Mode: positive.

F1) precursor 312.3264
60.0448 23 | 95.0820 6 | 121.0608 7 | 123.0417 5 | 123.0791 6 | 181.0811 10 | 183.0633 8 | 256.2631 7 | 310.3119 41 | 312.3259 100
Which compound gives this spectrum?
C20H42NO+; most likely C20H41NO as [M+H]+. No structure assigned. RT = 9.0 min

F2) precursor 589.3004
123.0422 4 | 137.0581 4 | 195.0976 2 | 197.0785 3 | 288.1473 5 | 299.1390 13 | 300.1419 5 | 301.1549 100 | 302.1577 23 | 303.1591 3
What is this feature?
Best ion formula, uncertain: C33H41N4O6+. This scan alone may not settle the call. RT = 9.0 min.
Assigned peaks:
  299.1390 C17H19N2O3+
  301.1549 C17H21N2O3+

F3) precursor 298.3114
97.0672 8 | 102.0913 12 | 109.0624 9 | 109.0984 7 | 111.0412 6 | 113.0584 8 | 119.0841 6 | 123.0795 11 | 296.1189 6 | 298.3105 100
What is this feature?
Best ion formula, uncertain: C19H40NO+. RT = 9.2 min

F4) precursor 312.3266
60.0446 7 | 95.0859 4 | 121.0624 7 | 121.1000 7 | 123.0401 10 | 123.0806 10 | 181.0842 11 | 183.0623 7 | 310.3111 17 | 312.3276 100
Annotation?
Small ions: 95.0859 C7H11+, 60.0446 C2H6NO+. RT = 9.5 min

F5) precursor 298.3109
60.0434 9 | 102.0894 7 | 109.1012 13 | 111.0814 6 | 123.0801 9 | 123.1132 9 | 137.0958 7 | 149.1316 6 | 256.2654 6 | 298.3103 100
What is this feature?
Best ion formula, uncertain: C19H40NO+. RT = 9.7 min

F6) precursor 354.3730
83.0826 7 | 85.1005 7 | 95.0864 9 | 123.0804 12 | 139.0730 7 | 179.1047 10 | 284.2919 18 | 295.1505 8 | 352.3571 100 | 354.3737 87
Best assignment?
Composition C23H48NO+; not identified further. This scan alone may not settle the call. RT = 10.0 min

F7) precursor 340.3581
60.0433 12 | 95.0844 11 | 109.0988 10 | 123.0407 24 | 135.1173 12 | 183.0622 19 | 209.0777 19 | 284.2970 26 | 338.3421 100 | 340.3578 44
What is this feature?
Best ion formula, uncertain: C22H46NO+. This scan alone may not settle the call. RT = 10.0 min

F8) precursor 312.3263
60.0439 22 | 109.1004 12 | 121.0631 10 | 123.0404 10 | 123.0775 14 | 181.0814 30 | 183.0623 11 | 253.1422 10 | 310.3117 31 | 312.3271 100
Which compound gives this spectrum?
Best ion formula, uncertain: C20H42NO+. This scan alone may not settle the call. RT = 10.0 min

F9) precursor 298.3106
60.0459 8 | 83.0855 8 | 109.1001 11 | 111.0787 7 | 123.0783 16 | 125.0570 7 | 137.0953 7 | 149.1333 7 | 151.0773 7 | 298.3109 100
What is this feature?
Best ion formula, uncertain: C19H40NO+. RT = 10.3 min

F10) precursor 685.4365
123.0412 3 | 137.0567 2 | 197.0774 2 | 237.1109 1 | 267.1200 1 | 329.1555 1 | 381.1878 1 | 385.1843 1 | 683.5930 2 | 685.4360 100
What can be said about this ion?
Composition C42H63NaO4P+; not identified further. This ion alone may not settle the call. RT = 11.1 min

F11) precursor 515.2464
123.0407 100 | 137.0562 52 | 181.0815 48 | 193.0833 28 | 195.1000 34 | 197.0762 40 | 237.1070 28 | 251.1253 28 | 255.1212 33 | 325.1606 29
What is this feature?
Best ion formula, uncertain: C21H35N6O9+. The call may need more than this one scan. RT = 11.8 min.
Assigned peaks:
  181.0815 C5H13N2O5+
  193.0833 C7H9N6O+
  195.1000 C9H13N3O2+•
  197.0762 C5H13N2O6+
  237.1070 C8H17N2O6+
  251.1253 C10H15N6O2+

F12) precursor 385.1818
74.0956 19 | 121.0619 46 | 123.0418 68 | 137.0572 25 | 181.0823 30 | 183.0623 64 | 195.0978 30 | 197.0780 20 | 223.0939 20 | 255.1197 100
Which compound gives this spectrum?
Best ion formula, uncertain: C17H30NaO8+. RT = 11.9 min.
Assigned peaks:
  121.0619 C6H10NaO+
  123.0418 C5H8NaO2+
  137.0572 C6H10NaO2+
  181.0823 C8H14NaO3+
  183.0623 C7H12NaO4+
  195.0978 C9H16NaO3+ (C8H14O5 lost)
  197.0780 C8H14NaO4+ (C9H16O4 lost)
  223.0939 C10H16NaO4+ (C7H14O4 lost)
  255.1197 C11H20NaO5+ (C6H10O3 lost)

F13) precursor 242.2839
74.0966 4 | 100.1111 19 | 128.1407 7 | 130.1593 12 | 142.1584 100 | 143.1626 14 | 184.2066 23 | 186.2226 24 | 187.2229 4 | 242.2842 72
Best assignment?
Composition C16H36N+; not identified further. This scan alone may not settle the call. RT = 12.1 min.
Assigned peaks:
  74.0966 C4H12N+ (C12H24 lost)
  100.1111 C6H14N+ (C10H22 lost)
  130.1593 C8H20N+ (C8H16 lost)
  142.1584 C9H20N+ (C7H16 lost)
  184.2066 C12H26N+ (C4H10 lost)
  242.2842 C16H36N+ (precursor)

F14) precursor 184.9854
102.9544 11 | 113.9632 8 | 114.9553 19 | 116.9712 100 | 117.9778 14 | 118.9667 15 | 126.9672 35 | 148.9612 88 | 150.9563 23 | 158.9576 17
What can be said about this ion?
Likely inorganic or metal-containing ion. RT = 12.2 min

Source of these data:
Organism: Homo sapiens
Acquired on: maXis
Preparation in this study: Fecal extracts analysed by C18 reversed-phase UHPLC with positive-mode LC-MS/MS on a Bruker maXis Impact.
Treatment: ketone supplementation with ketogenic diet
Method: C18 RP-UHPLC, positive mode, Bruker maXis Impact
Time: post supplementation
Material: feces
Title: OSU - STAK - Human Fecal Samples - Ketone Supplementation
